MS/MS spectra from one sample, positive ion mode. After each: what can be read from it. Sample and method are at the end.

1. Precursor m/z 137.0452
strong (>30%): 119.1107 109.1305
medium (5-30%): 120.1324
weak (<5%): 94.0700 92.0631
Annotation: Best ion formula, uncertain: C5H5N4O+. A better scan would help confirm this. Some main peaks are unassigned, so the spectrum may be mixed. tR 3.6 min.

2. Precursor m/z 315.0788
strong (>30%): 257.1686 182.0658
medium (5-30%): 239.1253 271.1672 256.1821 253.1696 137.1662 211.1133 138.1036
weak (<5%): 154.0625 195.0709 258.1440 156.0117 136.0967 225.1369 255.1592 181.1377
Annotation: Best ion formula, uncertain: C10H16N2NaO8+. A better scan would help confirm this. Some main peaks are unassigned, so the spectrum may be mixed. tR 3.6 min.

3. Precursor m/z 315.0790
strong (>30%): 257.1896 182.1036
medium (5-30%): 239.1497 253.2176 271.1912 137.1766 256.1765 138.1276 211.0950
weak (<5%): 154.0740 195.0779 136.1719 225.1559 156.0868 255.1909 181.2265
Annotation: Best ion formula, uncertain: C10H16N2NaO8+. A better scan would help confirm this. Some main peaks are unassigned, so the spectrum may be mixed. tR 3.6 min.

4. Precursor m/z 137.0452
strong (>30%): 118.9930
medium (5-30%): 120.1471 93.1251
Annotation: Best ion formula, uncertain: C4H9O5+. A better scan would help confirm this. Some main peaks are unassigned, so the spectrum may be mixed. tR 3.7 min.

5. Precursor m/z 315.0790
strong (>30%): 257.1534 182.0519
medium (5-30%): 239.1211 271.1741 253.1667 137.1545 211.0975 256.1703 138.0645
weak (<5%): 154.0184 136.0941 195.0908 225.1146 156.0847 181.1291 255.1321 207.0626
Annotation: Best ion formula, uncertain: C10H16N2NaO8+. A better scan would help confirm this. Some main peaks are unassigned, so the spectrum may be mixed. tR 3.7 min.

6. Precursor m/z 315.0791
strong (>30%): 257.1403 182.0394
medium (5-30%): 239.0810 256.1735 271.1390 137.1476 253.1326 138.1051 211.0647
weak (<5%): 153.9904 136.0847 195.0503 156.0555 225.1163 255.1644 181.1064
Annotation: Best ion formula, uncertain: C10H16N2NaO8+. A better scan would help confirm this. Some main peaks are unassigned, so the spectrum may be mixed. tR 3.7 min.

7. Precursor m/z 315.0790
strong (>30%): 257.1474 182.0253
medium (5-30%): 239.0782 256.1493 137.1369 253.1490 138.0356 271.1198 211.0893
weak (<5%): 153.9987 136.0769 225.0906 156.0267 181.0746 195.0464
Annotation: Best ion formula, uncertain: C10H16N2NaO8+. A better scan would help confirm this. Some main peaks are unassigned, so the spectrum may be mixed. tR 3.7 min.

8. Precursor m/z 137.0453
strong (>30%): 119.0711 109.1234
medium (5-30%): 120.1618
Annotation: Best ion formula, uncertain: C4H9O5+. A better scan would help confirm this. Some main peaks are unassigned, so the spectrum may be mixed. tR 3.7 min.

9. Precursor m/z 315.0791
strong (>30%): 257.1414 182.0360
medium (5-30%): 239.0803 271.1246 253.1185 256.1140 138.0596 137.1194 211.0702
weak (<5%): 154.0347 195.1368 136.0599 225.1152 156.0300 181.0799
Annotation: Best ion formula, uncertain: C10H16N2NaO8+. A better scan would help confirm this. Some main peaks are unassigned, so the spectrum may be mixed. tR 3.7 min.

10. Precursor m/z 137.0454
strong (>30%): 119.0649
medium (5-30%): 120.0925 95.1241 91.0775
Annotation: Best ion formula, uncertain: C4H9O5+. A better scan would help confirm this. Some main peaks are unassigned, so the spectrum may be mixed. tR 3.7 min.

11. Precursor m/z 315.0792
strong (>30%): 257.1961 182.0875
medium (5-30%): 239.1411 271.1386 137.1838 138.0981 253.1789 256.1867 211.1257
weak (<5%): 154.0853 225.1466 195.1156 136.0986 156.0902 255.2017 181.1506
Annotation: Best ion formula, uncertain: C10H16N2NaO8+. A better scan would help confirm this. Some main peaks are unassigned, so the spectrum may be mixed. tR 3.7 min.

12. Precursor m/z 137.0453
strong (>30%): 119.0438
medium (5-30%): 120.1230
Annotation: Best ion formula, uncertain: C5H5N4O+. A better scan would help confirm this. Some main peaks are unassigned, so the spectrum may be mixed. tR 3.7 min.

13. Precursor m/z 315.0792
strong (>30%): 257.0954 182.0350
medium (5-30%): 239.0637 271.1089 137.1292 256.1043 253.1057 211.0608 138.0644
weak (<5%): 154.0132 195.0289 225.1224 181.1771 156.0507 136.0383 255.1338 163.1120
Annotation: Best ion formula, uncertain: C10H16N2NaO8+. A better scan would help confirm this. Some main peaks are unassigned, so the spectrum may be mixed. tR 3.8 min.

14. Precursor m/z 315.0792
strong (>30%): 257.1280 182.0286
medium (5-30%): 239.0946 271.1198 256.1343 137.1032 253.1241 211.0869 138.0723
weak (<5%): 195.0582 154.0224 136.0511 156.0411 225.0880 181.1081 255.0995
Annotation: Best ion formula, uncertain: C10H16N2NaO8+. A better scan would help confirm this. Some main peaks are unassigned, so the spectrum may be mixed. tR 3.8 min.

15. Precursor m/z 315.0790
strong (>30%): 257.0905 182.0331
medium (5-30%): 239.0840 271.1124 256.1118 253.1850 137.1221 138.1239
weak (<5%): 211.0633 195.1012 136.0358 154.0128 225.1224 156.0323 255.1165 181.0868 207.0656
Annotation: Best ion formula, uncertain: C10H16N2NaO8+. A better scan would help confirm this. Some main peaks are unassigned, so the spectrum may be mixed. tR 3.8 min.

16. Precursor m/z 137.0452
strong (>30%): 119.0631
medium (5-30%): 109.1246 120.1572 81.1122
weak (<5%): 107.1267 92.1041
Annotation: Best ion formula, uncertain: C5H5N4O+. A better scan would help confirm this. Some main peaks are unassigned, so the spectrum may be mixed. tR 3.8 min.

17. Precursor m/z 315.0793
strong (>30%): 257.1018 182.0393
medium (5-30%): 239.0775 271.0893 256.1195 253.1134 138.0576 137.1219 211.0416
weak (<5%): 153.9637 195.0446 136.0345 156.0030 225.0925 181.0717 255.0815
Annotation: Best ion formula, uncertain: C10H16N2NaO8+. Some main peaks are unassigned, so the spectrum may be mixed. tR 3.8 min.

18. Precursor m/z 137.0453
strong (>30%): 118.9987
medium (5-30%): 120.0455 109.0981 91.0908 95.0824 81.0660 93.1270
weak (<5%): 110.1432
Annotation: Best ion formula, uncertain: C5H5N4O+. A better scan would help confirm this. Some main peaks are unassigned, so the spectrum may be mixed. tR 3.8 min.

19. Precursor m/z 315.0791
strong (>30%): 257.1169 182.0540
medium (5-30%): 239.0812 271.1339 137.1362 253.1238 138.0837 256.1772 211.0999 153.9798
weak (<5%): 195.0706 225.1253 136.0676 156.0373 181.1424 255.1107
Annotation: Composition C10H16N2NaO8+; not identified further. A better scan would help confirm this. Some main peaks are unassigned, so the spectrum may be mixed. tR 3.8 min.

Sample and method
Instrument: LTQ Orbitrap Velos (Thermo Scientific)
Study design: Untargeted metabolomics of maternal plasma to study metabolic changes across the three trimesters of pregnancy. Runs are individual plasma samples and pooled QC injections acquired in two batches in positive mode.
Run type: pooled QC
Study: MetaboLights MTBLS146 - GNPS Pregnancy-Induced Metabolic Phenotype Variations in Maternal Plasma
Tags: Homo sapiens
